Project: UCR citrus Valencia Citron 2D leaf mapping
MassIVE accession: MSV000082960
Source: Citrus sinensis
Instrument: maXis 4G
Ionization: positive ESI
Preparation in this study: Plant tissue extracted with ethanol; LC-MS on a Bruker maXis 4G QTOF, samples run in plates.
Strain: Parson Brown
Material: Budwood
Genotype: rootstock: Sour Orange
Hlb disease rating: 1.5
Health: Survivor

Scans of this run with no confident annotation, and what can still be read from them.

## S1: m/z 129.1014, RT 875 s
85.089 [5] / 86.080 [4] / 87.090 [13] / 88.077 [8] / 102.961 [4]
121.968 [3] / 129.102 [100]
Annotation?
Ion formula C6H13N2O+; adduct and structure open.

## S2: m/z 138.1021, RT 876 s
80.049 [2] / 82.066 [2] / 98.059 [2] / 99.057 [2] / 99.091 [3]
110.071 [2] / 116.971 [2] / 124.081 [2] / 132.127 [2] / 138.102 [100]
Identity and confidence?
Ion C7H12N3+, likely [M+H]+ of C7H11N3; structure open.

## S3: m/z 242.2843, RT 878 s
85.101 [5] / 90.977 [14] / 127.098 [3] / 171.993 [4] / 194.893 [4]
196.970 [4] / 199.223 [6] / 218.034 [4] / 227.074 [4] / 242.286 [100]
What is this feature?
Ion formula probably C16H36N+.
